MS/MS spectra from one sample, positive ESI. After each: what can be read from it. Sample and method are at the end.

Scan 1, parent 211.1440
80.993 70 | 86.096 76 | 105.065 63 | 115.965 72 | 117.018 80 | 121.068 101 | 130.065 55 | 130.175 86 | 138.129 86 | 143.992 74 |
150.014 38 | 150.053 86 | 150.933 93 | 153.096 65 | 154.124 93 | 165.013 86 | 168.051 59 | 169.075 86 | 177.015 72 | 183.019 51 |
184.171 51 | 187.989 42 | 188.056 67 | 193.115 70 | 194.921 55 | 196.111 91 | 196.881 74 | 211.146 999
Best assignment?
Ion formula probably C11H19N2O2+. It comes off at 180 s.

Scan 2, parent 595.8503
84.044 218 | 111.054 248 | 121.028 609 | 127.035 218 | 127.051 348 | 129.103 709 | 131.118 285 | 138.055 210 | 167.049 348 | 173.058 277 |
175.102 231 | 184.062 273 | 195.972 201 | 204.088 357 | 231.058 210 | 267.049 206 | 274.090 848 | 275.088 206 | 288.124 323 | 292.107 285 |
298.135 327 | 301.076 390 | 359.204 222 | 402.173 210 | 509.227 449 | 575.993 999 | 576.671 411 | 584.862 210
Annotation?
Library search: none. No confident formula. Fragments with one fitting formula: 138.055 C7H8NO2+, 131.118 C6H15N2O+, 129.103 C6H13N2O+. It comes off at 167 s.

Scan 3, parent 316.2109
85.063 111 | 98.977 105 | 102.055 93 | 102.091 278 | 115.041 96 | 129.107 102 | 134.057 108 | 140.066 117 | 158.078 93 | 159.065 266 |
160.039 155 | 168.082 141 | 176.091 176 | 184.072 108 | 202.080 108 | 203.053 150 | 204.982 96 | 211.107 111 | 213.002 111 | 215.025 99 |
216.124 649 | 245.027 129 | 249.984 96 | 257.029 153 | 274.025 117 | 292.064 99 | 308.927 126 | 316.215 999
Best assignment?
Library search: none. No confident formula. Fragments with one fitting formula: 159.065 C7H11O4+, 102.055 C4H8NO2+. It comes off at 135 s.

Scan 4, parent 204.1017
93.069 116 | 94.067 262 | 111.045 999 <C6H7O2+ (loss of C6H7N)> | 112.045 75 | 123.039 70 | 130.063 60 | 131.052 113 | 133.970 75 | 142.065 68 <C10H8N+ (loss of C2H6O2)> | 143.103 116 |
144.995 55 | 153.021 68 | 156.139 81 | 157.898 70 | 159.107 96 | 160.084 70 | 161.967 68 | 163.028 81 | 169.018 108 | 169.083 58 |
180.185 91 | 181.013 55 | 186.057 70 | 187.030 78 | 188.063 60 | 197.110 138 | 204.105 234
What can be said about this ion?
Ion formula probably C12H14NO2+. It comes off at 213 s.

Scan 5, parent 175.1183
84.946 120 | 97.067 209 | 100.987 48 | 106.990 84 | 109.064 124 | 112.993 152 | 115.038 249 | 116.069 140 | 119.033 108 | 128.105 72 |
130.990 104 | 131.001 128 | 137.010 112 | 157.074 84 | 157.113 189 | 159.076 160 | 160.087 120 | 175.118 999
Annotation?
Ion formula probably C6H15N4O2+. A better scan would help confirm this. It comes off at 47 s.

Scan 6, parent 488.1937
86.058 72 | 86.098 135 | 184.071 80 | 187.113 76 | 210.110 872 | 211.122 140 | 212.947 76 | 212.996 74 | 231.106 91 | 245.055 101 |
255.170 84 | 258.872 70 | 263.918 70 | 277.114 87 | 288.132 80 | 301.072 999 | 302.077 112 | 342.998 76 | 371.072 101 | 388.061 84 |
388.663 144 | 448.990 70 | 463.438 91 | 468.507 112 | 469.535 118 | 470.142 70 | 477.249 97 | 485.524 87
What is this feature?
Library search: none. No confident formula. It comes off at 174 s.

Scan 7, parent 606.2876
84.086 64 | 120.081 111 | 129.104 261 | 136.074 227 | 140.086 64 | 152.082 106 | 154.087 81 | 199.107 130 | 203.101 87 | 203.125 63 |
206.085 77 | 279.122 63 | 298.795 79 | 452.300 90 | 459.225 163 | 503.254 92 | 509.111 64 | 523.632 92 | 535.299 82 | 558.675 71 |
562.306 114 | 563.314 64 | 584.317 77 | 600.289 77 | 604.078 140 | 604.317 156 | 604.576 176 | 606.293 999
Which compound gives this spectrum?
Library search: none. No confident formula. Fragments with one fitting formula: 152.082 C7H10N3O+, 120.081 C8H10N+. Often a marker: 120.081 (phenylalanine immonium); isomers are possible. It comes off at 187 s.

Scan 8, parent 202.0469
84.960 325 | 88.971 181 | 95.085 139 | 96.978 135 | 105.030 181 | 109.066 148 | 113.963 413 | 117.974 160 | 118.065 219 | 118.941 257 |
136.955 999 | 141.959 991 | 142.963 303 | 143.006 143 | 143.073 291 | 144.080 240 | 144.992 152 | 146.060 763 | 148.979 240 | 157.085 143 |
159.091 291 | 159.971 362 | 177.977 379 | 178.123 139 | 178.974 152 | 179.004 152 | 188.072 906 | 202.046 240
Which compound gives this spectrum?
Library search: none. No confident formula. Fragments with one fitting formula: 118.065 C8H8N+. It comes off at 86 s.

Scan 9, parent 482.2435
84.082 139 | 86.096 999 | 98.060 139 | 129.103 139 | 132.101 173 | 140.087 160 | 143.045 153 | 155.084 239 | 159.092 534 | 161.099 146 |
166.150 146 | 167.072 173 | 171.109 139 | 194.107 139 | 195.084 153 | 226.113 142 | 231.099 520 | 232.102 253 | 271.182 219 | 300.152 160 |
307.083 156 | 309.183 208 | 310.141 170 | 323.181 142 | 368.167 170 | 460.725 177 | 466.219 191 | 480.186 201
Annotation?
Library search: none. No confident formula. Fragments with one fitting formula: 159.092 C10H11N2+, 143.045 C5H7N2O3+, 98.060 C5H8NO+. Often a marker: 159.092 (tryptophan immonium); isomers are possible. It comes off at 202 s.

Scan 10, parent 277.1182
83.086 44 <C6H11+> | 84.045 51 <C4H6NO+> | 86.097 122 <C5H12N+> | 93.069 34 | 120.081 999 <C8H10N+> | 123.120 59 | 124.088 61 | 132.104 45 | 133.108 38 | 136.961 35 |
140.142 70 | 145.047 34 | 166.091 269 | 174.051 34 | 178.973 39 | 186.926 39 | 193.146 42 | 194.023 35 | 195.061 37 | 204.045 53 |
211.026 37 | 229.033 36 | 231.117 264 | 233.164 67 | 258.169 53 | 259.107 53 | 261.113 103 | 277.116 105 <C14H17N2O4+ precursor>
Which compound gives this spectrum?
Likely formula C14H16N2O4 ([M+H]+, ion C14H17N2O4+). Class: Carboxylic acids and derivatives. It comes off at 181 s.

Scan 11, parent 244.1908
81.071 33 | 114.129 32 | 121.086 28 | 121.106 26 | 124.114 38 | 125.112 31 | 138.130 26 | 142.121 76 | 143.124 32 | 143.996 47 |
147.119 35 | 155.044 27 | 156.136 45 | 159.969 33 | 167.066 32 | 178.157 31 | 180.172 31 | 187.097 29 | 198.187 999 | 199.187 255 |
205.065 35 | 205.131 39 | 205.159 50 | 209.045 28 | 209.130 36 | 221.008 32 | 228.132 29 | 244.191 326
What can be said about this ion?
Ion formula C13H26NO3+; adduct and structure open. A better scan would help confirm this. It comes off at 223 s.

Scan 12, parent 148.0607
79.022 88 | 84.023 85 | 84.045 829 <C4H6NO+ (loss of CH2O2 + H2O)> | 84.079 140 | 84.960 184 | 85.077 74 | 87.010 71 | 88.040 91 <C3H6NO2+ (loss of C2H4O2)> | 102.056 211 <C4H8NO2+ (loss of CH2O2)> | 103.056 115 |
104.060 99 | 113.009 52 | 116.971 49 | 119.048 137 | 119.069 192 | 128.943 52 | 128.985 121 | 129.101 110 | 130.050 349 <C5H8NO3+ (loss of H2O)> | 130.086 80 |
131.045 55 | 132.919 135 | 148.061 999 <C5H10NO4+ precursor>
Identity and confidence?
Likely formula C5H9NO4 ([M+H]+, ion C5H10NO4+). Class: Carboxylic acids and derivatives. It comes off at 33 s.
Ranked candidates for C5H9NO4 [M+H]+: glutamic acid, NC(CCC(=O)O)C(=O)O: 33%; 4-Hydroxyglutamate semialdehyde, NC(CC(O)C=O)C(=O)O: 7%; O=C(O)C1NCC(O)C1O: 4%; none of these: 56%

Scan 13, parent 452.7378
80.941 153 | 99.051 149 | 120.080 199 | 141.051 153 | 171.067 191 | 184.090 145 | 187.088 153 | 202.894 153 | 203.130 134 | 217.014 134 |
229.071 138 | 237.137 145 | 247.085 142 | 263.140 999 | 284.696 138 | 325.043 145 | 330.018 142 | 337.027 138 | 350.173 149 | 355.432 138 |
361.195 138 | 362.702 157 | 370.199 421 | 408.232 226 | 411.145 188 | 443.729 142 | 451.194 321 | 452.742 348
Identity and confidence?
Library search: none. No confident formula. Fragments with one fitting formula: 171.067 C9H7N4+, 120.080 C8H10N+. Often a marker: 120.080 (phenylalanine immonium); isomers are possible. It comes off at 211 s.

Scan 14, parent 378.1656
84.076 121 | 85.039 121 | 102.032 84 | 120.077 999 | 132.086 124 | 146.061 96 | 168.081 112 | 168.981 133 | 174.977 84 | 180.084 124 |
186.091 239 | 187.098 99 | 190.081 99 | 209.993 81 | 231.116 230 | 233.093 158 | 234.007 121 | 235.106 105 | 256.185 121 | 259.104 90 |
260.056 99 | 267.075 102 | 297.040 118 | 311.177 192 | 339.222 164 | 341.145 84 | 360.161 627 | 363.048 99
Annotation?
Ion formula probably C18H24N3O6+. It comes off at 173 s.

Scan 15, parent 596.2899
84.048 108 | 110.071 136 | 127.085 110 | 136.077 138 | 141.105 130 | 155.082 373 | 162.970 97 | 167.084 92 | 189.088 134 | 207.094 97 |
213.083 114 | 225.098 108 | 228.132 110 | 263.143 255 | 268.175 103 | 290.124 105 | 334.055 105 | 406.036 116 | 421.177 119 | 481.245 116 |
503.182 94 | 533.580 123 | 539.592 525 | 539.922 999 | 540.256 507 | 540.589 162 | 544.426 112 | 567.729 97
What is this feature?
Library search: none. No confident formula. Fragments with one fitting formula: 155.082 C7H11N2O2+, 110.071 C5H8N3+. It comes off at 219 s.

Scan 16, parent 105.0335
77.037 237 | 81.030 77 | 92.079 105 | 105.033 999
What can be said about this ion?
Ion formula probably C7H5O+. May be an in-source fragment. It comes off at 143 s.

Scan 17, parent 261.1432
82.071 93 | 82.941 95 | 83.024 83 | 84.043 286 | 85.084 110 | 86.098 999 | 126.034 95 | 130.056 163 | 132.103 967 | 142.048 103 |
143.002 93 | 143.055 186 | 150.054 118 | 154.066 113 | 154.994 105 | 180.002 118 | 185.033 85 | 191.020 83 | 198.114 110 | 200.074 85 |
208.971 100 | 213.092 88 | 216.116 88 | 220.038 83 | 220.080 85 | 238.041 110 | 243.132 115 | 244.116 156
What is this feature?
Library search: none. No confident formula. Precursor loses NH3 to 244.116, H2O to 243.132. Fragments with one fitting formula: 83.024 C3H3N2O+. It comes off at 135 s.

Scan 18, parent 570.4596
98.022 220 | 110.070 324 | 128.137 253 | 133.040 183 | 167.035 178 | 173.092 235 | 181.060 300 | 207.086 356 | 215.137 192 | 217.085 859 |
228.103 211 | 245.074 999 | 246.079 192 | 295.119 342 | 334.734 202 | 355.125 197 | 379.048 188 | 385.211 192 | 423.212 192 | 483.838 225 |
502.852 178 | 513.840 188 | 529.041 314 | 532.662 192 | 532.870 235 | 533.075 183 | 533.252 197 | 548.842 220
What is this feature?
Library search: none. No confident formula. Fragments with one fitting formula: 173.092 C7H13N2O3+. It comes off at 163 s.

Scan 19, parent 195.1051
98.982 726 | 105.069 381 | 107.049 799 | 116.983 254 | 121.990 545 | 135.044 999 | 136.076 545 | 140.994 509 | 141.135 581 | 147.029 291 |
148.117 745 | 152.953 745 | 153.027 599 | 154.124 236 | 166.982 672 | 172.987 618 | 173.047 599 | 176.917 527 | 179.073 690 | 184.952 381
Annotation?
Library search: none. No confident formula. It comes off at 135 s.

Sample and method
Sample origin: Homo sapiens
MS platform: maXis 4G
Preparation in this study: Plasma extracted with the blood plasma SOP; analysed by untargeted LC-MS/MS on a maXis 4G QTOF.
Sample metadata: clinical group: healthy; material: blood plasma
Project: Nobel twin study blood plasma
Accession: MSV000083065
